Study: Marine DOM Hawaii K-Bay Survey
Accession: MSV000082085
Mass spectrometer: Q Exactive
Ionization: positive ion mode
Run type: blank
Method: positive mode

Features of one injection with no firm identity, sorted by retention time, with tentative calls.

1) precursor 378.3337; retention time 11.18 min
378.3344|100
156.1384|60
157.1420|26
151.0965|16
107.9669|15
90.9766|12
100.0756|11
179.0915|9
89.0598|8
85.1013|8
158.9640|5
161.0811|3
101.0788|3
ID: Ion C22H45NNaO2+, likely [M+Na]+ of C22H45NO2; structure open. Class: Fatty Acyls. Another ion of the same compound would help confirm this. Estimated probability 0.82.
Peak assignments: m/z 378.3344 C22H45NNaO2+ precursor; m/z 156.1384 C9H18NO+; m/z 100.0756 C5H10NO+; m/z 85.1013 C6H13+

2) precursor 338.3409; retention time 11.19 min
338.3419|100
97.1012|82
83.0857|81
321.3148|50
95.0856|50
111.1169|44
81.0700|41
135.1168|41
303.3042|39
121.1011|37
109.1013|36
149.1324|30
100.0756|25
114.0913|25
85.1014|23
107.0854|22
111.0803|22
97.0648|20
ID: Ion C22H44NO+, likely [M+H]+ of C22H43NO; structure open. Class: Fatty Acyls. Estimated probability 0.97.
Peak assignments: m/z 338.3419 C22H44NO+ precursor; m/z 321.3148 C22H41O+ loss of NH3; m/z 303.3042 C22H39+ loss of H2O + NH3; m/z 149.1324 C11H17+ loss of C11H27NO; m/z 135.1168 C10H15+; m/z 121.1011 C9H13+; m/z 114.0913 C6H12NO+; m/z 111.1169 C8H15+; m/z 111.0803 C7H11O+; m/z 109.1013 C8H13+; m/z 107.0854 C8H11+; m/z 100.0756 C5H10NO+; m/z 97.1012 C7H13+; m/z 97.0648 C6H9O+; m/z 95.0856 C7H11+; m/z 85.1014 C6H13+; m/z 83.0857 C6H11+; m/z 81.0700 C6H9+

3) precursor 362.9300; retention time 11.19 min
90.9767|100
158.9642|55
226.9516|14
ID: Reads as salt cluster ion (C2H9O10SNa6+). Estimated probability 0.97.

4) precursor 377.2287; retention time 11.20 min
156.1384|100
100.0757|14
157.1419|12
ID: Ranked ion formulas (unconfirmed): C17H33N2O7+ (score 0.17, explains 81%).

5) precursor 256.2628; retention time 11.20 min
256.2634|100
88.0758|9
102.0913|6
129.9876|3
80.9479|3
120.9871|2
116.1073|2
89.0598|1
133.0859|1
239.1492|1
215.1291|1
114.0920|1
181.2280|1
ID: Tentative composition C16H34NO+. Estimated probability 0.56.
Peak assignments: m/z 256.2634 C16H34NO+ precursor; m/z 116.1073 C6H14NO+ loss of C10H20; m/z 114.0920 C6H12NO+ loss of C10H22; m/z 102.0913 C5H12NO+ loss of C11H22; m/z 88.0758 C4H10NO+ loss of C12H24
Candidates for C16H33NO [M+H]+, with the chance of each: Palmitamide, CCCCCCCCCCCCCCCC(N)=O, p=30%; something else, p=70%

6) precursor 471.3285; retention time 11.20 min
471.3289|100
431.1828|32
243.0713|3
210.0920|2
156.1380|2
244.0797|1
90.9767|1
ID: Composition C24H48NaO7+; not identified further. Another ion of the same compound would help confirm this.

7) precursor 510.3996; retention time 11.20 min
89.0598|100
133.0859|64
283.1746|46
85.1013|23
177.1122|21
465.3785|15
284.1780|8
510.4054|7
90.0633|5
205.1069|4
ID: Ion C26H56NO8+, likely [M+NH4]+ of C26H52O8; structure open. Estimated probability 0.74.
Peak assignments: m/z 510.4054 C26H56NO8+ precursor; m/z 465.3785 C25H53O7+ loss of CH3NO; m/z 283.1746 C12H27O7+; m/z 205.1069 C9H17O5+; m/z 177.1122 C8H17O4+; m/z 133.0859 C6H13O3+; m/z 89.0598 C4H9O2+; m/z 85.1013 C6H13+

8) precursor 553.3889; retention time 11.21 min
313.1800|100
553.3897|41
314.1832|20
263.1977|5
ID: Ion C30H58NaO5S+, likely [M+Na]+ of C30H58O5S; structure open. Estimated probability 0.71.
Peak assignments: m/z 553.3897 C30H58NaO5S+ precursor; m/z 313.1800 C15H30NaO3S+; m/z 263.1977 C15H28NaO2+
Candidates for C30H58O5S [M+Na]+, with the chance of each: Didodecyl 3,3'-sulphinylbispropionate, CCCCCCCCCCCCOC(=O)CC[S+]([O-])CCC(=O)OCCCCCCCCCCCC, p=37%; something else, p=63%

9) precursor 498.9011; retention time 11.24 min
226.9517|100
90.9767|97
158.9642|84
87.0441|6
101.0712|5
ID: Reads as salt cluster ion (C7H3O10F6Na6+). Estimated probability 0.96.

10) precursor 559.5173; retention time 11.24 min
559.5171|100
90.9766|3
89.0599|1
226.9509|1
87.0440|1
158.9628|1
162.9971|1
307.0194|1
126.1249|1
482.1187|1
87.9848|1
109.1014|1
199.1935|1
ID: Unassigned.

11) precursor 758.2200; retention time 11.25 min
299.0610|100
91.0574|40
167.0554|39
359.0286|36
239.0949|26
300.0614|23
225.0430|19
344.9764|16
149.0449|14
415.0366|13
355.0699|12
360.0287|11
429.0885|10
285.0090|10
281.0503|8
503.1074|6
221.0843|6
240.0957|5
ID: Likely siloxane background ion. Estimated probability 0.95.

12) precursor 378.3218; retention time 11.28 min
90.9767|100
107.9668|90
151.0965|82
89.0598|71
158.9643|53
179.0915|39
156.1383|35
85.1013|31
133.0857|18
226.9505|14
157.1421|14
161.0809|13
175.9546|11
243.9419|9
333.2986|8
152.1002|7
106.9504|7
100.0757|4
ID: Tentative composition C20H44NO5+. The call may need more than this one scan. Estimated probability 0.52.
Peak assignments: m/z 333.2986 C19H41O4+ loss of CH3NO; m/z 179.0915 C7H15O5+ loss of C13H29N; m/z 161.0809 C7H13O4+; m/z 156.1383 C9H18NO+; m/z 151.0965 C6H15O4+; m/z 85.1013 C6H13+

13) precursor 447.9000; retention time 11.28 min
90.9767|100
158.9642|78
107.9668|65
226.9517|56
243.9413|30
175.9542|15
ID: Likely inorganic or metal-containing ion. Estimated probability 0.80.

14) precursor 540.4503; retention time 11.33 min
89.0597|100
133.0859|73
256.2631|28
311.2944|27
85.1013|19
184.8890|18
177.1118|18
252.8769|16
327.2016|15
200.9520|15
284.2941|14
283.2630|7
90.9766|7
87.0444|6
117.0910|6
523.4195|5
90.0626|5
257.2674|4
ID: Tentative composition C28H62NO8+. A better scan would help confirm this. Estimated probability 0.79.
Peak assignments: m/z 523.4195 C28H59O8+ loss of NH3; m/z 327.2016 C14H31O8+; m/z 284.2941 C18H38NO+; m/z 283.2630 C18H35O2+; m/z 256.2631 C16H34NO+; m/z 117.0910 C6H13O2+; m/z 87.0444 C4H7O2+; m/z 85.1013 C6H13+

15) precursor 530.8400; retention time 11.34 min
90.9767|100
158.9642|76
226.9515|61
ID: Reads as salt cluster ion (C5H9O12Cl2Na7K+). Estimated probability 0.85.

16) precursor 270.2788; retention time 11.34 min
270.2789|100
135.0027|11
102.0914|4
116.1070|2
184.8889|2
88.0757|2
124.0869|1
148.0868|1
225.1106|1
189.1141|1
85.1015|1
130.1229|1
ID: Ion C17H36NO+, likely [M+H]+ of C17H35NO; structure open.

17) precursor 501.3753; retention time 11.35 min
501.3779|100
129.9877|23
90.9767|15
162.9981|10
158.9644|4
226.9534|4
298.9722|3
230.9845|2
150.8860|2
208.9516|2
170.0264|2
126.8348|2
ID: Composition C26H54NaO7+; not identified further. Another ion of the same compound would help confirm this.

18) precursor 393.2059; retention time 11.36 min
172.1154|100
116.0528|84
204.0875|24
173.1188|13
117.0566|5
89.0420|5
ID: Ion C18H37N2OS3+, likely [M+H]+ of C18H36N2OS3; structure open. Estimated probability 0.75.
Peak assignments: m/z 204.0875 C9H18NS2+ loss of C9H19NOS; m/z 172.1154 C9H18NS+; m/z 116.0528 C5H10NS+; m/z 89.0420 C4H9S+
Candidates for C18H36N2OS3 [M+H]+, with the chance of each: CCCCN(CCCC)C(=O)SSC(=S)N(CCCC)CCCC (in silico), p=10%; CCCCN(CCCC)C(=S)S(=O)C(=S)N(CCCC)CCCC (in silico), p=5%; something else, p=85%

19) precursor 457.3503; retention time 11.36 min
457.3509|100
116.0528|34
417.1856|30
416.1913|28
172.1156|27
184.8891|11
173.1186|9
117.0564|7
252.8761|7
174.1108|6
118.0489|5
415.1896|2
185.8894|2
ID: Composition C24H50NaO6+; not identified further. Another ion of the same compound would help confirm this. Much of the strong signal is not assigned to this ion.

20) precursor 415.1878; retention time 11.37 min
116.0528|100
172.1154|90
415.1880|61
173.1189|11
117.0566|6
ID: Ion C18H36N2NaOS3+, likely [M+Na]+ of C18H36N2OS3; structure open. Another ion of the same compound would help confirm this. Estimated probability 0.70.
Peak assignments: m/z 415.1880 C18H36N2NaOS3+ precursor; m/z 172.1154 C9H18NS+; m/z 116.0528 C5H10NS+

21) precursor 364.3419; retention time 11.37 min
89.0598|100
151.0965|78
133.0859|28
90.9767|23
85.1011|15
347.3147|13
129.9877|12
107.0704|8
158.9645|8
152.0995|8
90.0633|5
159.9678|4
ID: Tentatively 2-[2-(2-tetradecoxyethoxy)ethoxy]ethanol, CCCCCCCCCCCCCCOCCOCCOCCO or a related isomer (C20H42O4, [M+NH4]+). Class: Organooxygen compounds. Estimated probability 0.59.
Peak assignments: m/z 347.3147 C20H43O4+ loss of NH3; m/z 151.0965 C6H15O4+; m/z 107.0704 C4H11O3+; m/z 85.1011 C6H13+
Candidates for C20H42O4 [M+NH4]+, with the chance of each: 2-[2-(2-tetradecoxyethoxy)ethoxy]ethanol, CCCCCCCCCCCCCCOCCOCCOCCO, p=59%; something else, p=41%

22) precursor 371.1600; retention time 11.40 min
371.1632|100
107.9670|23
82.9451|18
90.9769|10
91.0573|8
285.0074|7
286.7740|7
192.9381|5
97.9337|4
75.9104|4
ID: Likely siloxane background ion. A better scan would help confirm this. Estimated probability 0.84.

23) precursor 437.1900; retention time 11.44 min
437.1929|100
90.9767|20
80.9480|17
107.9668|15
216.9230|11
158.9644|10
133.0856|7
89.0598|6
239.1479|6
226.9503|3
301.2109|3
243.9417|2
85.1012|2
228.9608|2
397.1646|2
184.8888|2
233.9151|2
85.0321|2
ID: No annotation.

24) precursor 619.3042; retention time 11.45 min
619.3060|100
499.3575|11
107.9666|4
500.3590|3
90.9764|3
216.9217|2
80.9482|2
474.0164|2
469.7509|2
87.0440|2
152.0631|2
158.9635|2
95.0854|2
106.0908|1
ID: No confident match or formula.

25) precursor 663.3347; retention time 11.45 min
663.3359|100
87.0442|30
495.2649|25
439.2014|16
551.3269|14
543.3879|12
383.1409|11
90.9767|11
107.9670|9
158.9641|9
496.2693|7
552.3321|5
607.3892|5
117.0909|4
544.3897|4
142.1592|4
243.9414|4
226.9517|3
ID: Tentative composition C31H47N6O10+. The call may need more than this one scan. Estimated probability 0.57.
Peak assignments: m/z 663.3359 C31H47N6O10+ precursor; m/z 495.2649 C20H39N4O10+ loss of C11H8N2; m/z 383.1409 C12H23N4O10+; m/z 142.1592 C9H20N+; m/z 117.0909 C6H13O2+; m/z 87.0442 C4H7O2+
Candidates for C31H46N6O10 [M+H]+, with the chance of each: CC(NC(=O)C1CCCN1C(=O)C(NC(=O)C(Cc1ccccc1)NC(=O)C(N)CCC(=O)O)C(C)O)C(=O)NC(C(=O)O)C(C)C (in silico), p=10%; something else, p=90%
